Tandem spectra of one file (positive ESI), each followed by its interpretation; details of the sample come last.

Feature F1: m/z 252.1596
252.1596:999[precursor] 136.0758:276[C8H10NO+] 206.0935:181[C12H14O3+•] 84.0809:166[C5H10N+] 70.0655:151[C4H8N+] 104.1071:148[C5H14NO+] 190.1225:116[C12H16NO+ (C2H6O2 lost)] 86.0965:96[C5H12N+] 101.0598:87[C5H9O2+] 120.0809:80[C8H10N+] 72.0812:73[C4H10N+] 193.1339:71 207.1501:68 130.0864:68[C6H12NO2+] 123.0915:60 55.0548:51[C4H7+] 105.0699:46[C8H9+] 166.0863:45[C9H12NO2+ (C5H10O lost)] 70.0291:45[C3H4NO+] 152.0707:44[C8H10NO2+] 207.1130:44 235.1075:44 235.0721:43 152.1071:40[C9H14NO+] 112.0758:39[C6H10NO+] 234.0727:38 175.1230:38 151.1234:38
What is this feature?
Ion formula probably C14H22NO3+. This scan alone may not settle the call. Observed at 1.3 min.

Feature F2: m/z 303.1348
303.1342:999[precursor] 285.1226:977[C16H17N2O3+ (H2O lost)] 86.0966:678[C5H12N+] 105.0700:645[C8H9+] 84.0809:518[C5H10N+] 72.0811:361[C4H10N+] 70.0655:350[C4H8N+] 286.1276:245 116.0704:244[C5H10NO2+] 158.1176:240 130.0860:139[C6H12NO2+] 259.1106:132 121.0648:126[C8H9O+] 84.0445:125[C4H6NO+] 129.1020:122[C6H13N2O+] 151.0397:106[C8H7O3+] 168.1133:105 173.0924:104[C7H13N2O3+] 267.1120:101[C16H15N2O2+ (2 H2O lost)] 114.0662:95 225.1013:90[C14H13N2O+ (C2H6O3 lost)] 202.0865:61[C12H12NO2+] 100.0758:60[C5H10NO+] 128.0704:60[C6H10NO2+] 132.0649:58[C5H10NO3+] 153.0543:57[C8H9O3+] 112.0758:57[C6H10NO+] 86.0601:56[C4H8NO+]
Which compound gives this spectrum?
C16H19N2O4+; most likely C16H18N2O4 as [M+H]+. No structure assigned. This scan alone may not settle the call. Observed at 1.3 min.

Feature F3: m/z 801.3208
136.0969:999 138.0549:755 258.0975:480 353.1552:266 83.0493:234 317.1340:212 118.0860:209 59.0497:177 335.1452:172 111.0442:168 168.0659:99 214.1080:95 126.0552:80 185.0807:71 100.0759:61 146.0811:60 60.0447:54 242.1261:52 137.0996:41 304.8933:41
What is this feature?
By mass alone: 168.0659 C8H10NO3+, 146.0811 C6H12NO3+, 136.0969 C5H14NO3+, 126.0552 C6H8NO2+, 118.0860 C5H12NO2+, 111.0442 C6H7O2+, 100.0759 C5H10NO+, 83.0493 C5H7O+, 60.0447 C2H6NO+, 59.0497 C3H7O+. Observed at 1.3 min.

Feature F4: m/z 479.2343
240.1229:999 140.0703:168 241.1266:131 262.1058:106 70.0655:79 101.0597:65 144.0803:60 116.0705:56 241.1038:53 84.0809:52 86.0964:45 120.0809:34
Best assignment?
Possibly a dimer of the ion at 240.1229. By mass alone: 144.0803 C10H10N+, 116.0705 C5H10NO2+, 101.0597 C5H9O2+, 84.0809 C5H10N+, 70.0655 C4H8N+. Tentative formulas, best first: C19H35N4O10+ 0.13. Observed at 1.3 min.

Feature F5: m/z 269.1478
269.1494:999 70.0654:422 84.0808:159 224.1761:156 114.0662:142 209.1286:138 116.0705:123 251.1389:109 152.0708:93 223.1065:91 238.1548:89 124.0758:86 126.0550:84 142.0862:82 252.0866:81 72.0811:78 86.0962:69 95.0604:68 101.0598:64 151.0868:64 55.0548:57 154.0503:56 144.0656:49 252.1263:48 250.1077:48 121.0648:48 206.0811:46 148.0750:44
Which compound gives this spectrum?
Losses from the precursor: C2H6O to 223.1065. By mass alone: 152.0708 C8H10NO2+, 151.0868 C8H11N2O+, 144.0656 C6H10NO3+, 126.0550 C6H8NO2+, 124.0758 C7H10NO+, 121.0648 C8H9O+, 116.0705 C5H10NO2+, 101.0598 C5H9O2+, 95.0604 C5H7N2+, 86.0962 C5H12N+, 84.0808 C5H10N+, 72.0811 C4H10N+, 70.0654 C4H8N+, 55.0548 C4H7+. Often a marker: 86.0962 (leucine or isoleucine immonium), 84.0808 (lysine or pipecolate immonium), 70.0654 (proline immonium); isomers are possible. Observed at 1.3 min.

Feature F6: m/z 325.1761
325.1761:999[precursor] 225.1235:549[C11H17N2O3+] 125.0709:310[C6H9N2O+] 70.0655:270[C4H8N+] 84.0810:197[C5H10N+] 101.0597:149[C5H9O2+] 213.1234:96[C10H17N2O3+] 116.0705:95[C5H10NO2+] 55.0548:82[C4H7+] 86.0966:80[C5H12N+] 111.0440:77[C6H7O2+] 72.0812:75[C4H10N+] 120.0810:74[C8H10N+] 83.0493:67[C5H7O+] 195.0766:65[C9H11N2O3+] 95.0491:62[C6H7O+] 226.1260:62 308.1593:57 211.1437:56[C11H19N2O2+] 130.0864:53[C6H12NO2+] 209.0919:52[C10H13N2O3+] 207.1127:48[C11H15N2O2+] 166.0860:47[C9H12NO2+] 272.0915:46 149.0710:42[C8H9N2O+] 263.1029:42[C13H15N2O4+ (C3H10O lost)] 308.1153:42 177.0658:40[C9H9N2O2+]
Annotation?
Ion formula probably C16H25N2O5+. This ion alone may not settle the call. Observed at 1.3 min.

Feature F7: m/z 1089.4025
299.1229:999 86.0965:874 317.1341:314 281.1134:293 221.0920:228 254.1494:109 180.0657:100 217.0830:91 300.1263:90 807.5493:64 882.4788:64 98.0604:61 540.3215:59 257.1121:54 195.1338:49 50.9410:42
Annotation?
By mass alone: 98.0604 C5H8NO+, 86.0965 C5H12N+. Often a marker: 86.0965 (leucine or isoleucine immonium); isomers are possible. Observed at 1.3 min.

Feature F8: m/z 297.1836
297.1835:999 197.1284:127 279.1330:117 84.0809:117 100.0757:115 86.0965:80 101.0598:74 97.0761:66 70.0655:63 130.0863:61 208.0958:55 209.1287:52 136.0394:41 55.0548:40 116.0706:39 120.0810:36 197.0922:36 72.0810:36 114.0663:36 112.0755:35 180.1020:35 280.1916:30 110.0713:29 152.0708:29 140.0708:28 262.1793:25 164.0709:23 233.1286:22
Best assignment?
By mass alone: 120.0810 C8H10N+, 101.0598 C5H9O2+, 97.0761 C5H9N2+, 86.0965 C5H12N+, 84.0809 C5H10N+, 72.0810 C4H10N+, 70.0655 C4H8N+, 55.0548 C4H7+. Often a marker: 120.0810 (phenylalanine immonium), 86.0965 (leucine or isoleucine immonium), 84.0809 (lysine or pipecolate immonium); isomers are possible. Observed at 1.3 min.

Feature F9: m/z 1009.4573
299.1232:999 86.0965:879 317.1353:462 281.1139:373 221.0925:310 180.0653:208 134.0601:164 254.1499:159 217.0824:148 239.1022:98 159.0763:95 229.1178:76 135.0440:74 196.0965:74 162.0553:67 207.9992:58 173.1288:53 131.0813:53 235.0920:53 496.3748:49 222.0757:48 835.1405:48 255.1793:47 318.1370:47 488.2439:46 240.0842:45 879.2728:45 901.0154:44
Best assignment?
By mass alone: 159.0763 C6H11N2O3+, 131.0813 C5H11N2O2+, 86.0965 C5H12N+. Often a marker: 86.0965 (leucine or isoleucine immonium); isomers are possible. Observed at 1.3 min.

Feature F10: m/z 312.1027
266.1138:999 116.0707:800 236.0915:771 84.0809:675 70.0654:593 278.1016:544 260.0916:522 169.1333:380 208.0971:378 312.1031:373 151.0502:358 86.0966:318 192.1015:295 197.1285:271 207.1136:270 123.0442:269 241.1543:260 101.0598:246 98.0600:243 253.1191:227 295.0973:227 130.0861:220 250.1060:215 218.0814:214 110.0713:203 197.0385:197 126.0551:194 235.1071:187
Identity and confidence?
By mass alone: 126.0551 C6H8NO2+, 123.0442 C7H7O2+, 116.0707 C5H10NO2+, 101.0598 C5H9O2+, 86.0966 C5H12N+, 84.0809 C5H10N+, 70.0654 C4H8N+. Often a marker: 86.0966 (leucine or isoleucine immonium), 84.0809 (lysine or pipecolate immonium), 70.0654 (proline immonium); isomers are possible. Observed at 1.3 min.

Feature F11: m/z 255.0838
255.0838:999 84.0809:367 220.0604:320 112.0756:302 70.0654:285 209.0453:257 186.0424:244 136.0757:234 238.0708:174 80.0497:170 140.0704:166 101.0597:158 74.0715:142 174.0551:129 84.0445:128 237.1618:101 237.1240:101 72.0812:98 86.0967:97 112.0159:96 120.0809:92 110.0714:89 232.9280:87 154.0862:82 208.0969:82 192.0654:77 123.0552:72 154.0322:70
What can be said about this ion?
By mass alone: 120.0809 C8H10N+, 101.0597 C5H9O2+, 84.0809 C5H10N+, 84.0445 C4H6NO+, 80.0497 C5H6N+, 74.0715 C2H8N3+, 72.0812 C4H10N+, 70.0654 C4H8N+. Often a marker: 120.0809 (phenylalanine immonium), 84.0809 (lysine or pipecolate immonium), 84.0445 (glutamate or glutamine fragment); isomers are possible. Observed at 1.3 min.

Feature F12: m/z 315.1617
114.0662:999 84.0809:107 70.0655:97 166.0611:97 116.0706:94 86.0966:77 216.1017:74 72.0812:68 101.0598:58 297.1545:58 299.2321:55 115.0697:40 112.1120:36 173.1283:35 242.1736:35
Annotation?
By mass alone: 101.0598 C5H9O2+, 86.0966 C5H12N+, 84.0809 C5H10N+, 72.0812 C4H10N+, 70.0655 C4H8N+. Observed at 1.3 min.

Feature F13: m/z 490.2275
490.2263:999[precursor] 144.0808:509[C10H10N+] 308.1458:376 84.0809:190[C5H10N+] 70.0654:147[C4H8N+] 116.0706:139[C5H10NO2+] 312.1004:127 86.0965:118[C5H12N+] 161.1075:104 266.1135:96[C14H18O5+•] 72.0811:84[C4H10N+] 130.0863:76[C6H12NO2+] 178.0723:74 326.1577:66 84.0446:65[C4H6NO+] 309.1497:64 114.0664:42 110.0711:40 98.0602:37[C5H8NO+] 409.1751:36 128.0706:26[C6H10NO2+] 182.0672:25 123.0796:24[C8H11O+] 102.0551:23[C4H8NO2+] 86.0601:23[C4H8NO+] 145.0841:22 313.1078:22 368.1267:21
What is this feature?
The ion is C22H36NO11+. This scan alone may not settle the call. Observed at 1.3 min.
Chance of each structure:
- C=CC1C(OC2OC(CO)C(O)C(O)C2O)OC=C(C(=O)OC)C1CC(=O)OCC[N+](C)(C)C as [M]+ (in silico) (0.12)
- C=C(C)CCOC(=O)CC1C(C(=O)OC)=COC(OC2OC(CO)C(O)C(O)C2O)C1=CC as [M+NH4]+ (0.11)
- none of these (0.77)

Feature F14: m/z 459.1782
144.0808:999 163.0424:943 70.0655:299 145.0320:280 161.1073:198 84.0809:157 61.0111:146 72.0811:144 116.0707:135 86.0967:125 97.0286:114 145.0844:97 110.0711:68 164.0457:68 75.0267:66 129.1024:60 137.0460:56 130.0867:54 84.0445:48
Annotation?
By mass alone: 161.1073 C10H13N2+, 144.0808 C10H10N+, 130.0867 C6H12NO2+, 129.1024 C6H13N2O+, 116.0707 C5H10NO2+, 110.0711 C5H8N3+, 97.0286 C5H5O2+, 86.0967 C5H12N+, 84.0809 C5H10N+, 72.0811 C4H10N+, 70.0655 C4H8N+. Often a marker: 84.0809 (lysine or pipecolate immonium), 70.0655 (proline immonium); isomers are possible. Observed at 1.4 min.

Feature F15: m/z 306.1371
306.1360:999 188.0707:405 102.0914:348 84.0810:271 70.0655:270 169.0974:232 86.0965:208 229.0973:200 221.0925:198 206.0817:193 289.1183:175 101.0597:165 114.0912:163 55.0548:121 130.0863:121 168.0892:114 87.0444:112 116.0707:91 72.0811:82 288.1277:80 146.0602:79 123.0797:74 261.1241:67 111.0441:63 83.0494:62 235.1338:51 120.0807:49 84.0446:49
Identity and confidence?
Losses from the precursor: H2O to 288.1277. By mass alone: 130.0863 C6H12NO2+, 120.0807 C8H10N+, 116.0707 C5H10NO2+, 111.0441 C6H7O2+, 102.0914 C5H12NO+, 87.0444 C4H7O2+, 86.0965 C5H12N+, 84.0810 C5H10N+, 84.0446 C4H6NO+, 83.0494 C5H7O+, 72.0811 C4H10N+, 70.0655 C4H8N+, 55.0548 C4H7+. Often a marker: 86.0965 (leucine or isoleucine immonium), 84.0810 (lysine or pipecolate immonium), 70.0655 (proline immonium); isomers are possible. Observed at 1.4 min.

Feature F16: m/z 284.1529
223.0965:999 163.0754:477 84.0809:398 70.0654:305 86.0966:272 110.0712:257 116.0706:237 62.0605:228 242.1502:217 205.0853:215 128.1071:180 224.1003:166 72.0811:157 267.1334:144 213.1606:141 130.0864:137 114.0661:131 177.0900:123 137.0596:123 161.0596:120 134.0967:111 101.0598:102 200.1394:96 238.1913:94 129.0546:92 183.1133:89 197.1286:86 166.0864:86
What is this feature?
By mass alone: 134.0967 C9H12N+, 128.1071 C7H14NO+, 114.0661 C4H8N3O+, 110.0712 C5H8N3+, 86.0966 C5H12N+, 84.0809 C5H10N+, 72.0811 C4H10N+, 70.0654 C4H8N+, 62.0605 C2H8NO+. Often a marker: 110.0712 (histidine immonium), 86.0966 (leucine or isoleucine immonium), 84.0809 (lysine or pipecolate immonium); isomers are possible. Observed at 1.4 min.

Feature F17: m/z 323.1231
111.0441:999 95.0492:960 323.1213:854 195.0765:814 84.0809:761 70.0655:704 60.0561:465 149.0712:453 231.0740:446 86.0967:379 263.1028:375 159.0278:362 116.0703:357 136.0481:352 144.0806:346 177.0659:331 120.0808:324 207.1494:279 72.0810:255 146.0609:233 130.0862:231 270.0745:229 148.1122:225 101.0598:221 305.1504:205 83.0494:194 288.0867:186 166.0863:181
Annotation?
Losses from the precursor: H2O + NH3 to 288.0867, C2H4O2 to 263.1028, C6H10O4 to 177.0659. Tentative formulas, best first: C15H19N2O6+ 0.84. The first would be C15H18N2O6 as [M+H]+. Under C15H19N2O6+: peaks explained: 288.0867 C15H14NO5+, 263.1028 C13H15N2O4+, 207.1494 C12H19N2O+, 195.0765 C9H11N2O3+, 177.0659 C9H9N2O2+, 166.0863 C9H12NO2+, 159.0278 C6H7O5+, 149.0712 C8H9N2O+, 148.1122 C10H14N+, 146.0609 C9H8NO+, 144.0806 C10H10N+, 130.0862 C6H12NO2+, 120.0808 C8H10N+, 116.0703 C5H10NO2+, 111.0441 C6H7O2+, 101.0598 C5H9O2+, 95.0492 C6H7O+, 86.0967 C5H12N+, 84.0809 C5H10N+, 83.0494 C5H7O+, 72.0810 C4H10N+, 70.0655 C4H8N+. Observed at 1.4 min.

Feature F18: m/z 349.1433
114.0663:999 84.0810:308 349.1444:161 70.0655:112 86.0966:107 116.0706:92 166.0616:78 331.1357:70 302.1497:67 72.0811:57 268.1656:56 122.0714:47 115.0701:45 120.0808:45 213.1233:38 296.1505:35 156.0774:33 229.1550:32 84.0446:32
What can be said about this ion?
By mass alone: 116.0706 C5H10NO2+, 86.0966 C5H12N+, 84.0810 C5H10N+, 72.0811 C4H10N+, 70.0655 C4H8N+. Often a marker: 84.0810 (lysine or pipecolate immonium); isomers are possible. Observed at 1.4 min.

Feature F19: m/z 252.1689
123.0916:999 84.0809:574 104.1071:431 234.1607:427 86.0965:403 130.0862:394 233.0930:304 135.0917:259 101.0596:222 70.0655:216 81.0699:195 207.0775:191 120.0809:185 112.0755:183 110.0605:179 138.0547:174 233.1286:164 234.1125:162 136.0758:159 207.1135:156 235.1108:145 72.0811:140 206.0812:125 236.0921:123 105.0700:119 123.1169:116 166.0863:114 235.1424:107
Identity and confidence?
Losses from the precursor: NH3 to 235.1424. By mass alone: 136.0758 C8H10NO+, 135.0917 C8H11N2+, 123.1169 C9H15+, 123.0916 C7H11N2+, 120.0809 C8H10N+, 105.0700 C8H9+, 104.1071 C5H14NO+, 86.0965 C5H12N+, 84.0809 C5H10N+, 81.0699 C6H9+, 72.0811 C4H10N+, 70.0655 C4H8N+. Often a marker: 136.0758 (tyrosine immonium), 120.0809 (phenylalanine immonium), 104.1071 (choline); isomers are possible. Observed at 1.4 min.

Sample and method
Species: Mus musculus
Instrument: Q Exactive
Study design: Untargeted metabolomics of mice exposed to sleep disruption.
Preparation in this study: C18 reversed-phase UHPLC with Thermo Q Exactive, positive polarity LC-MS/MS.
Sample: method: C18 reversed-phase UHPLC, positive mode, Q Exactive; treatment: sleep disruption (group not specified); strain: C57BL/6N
Data set: ONR MouseStudy
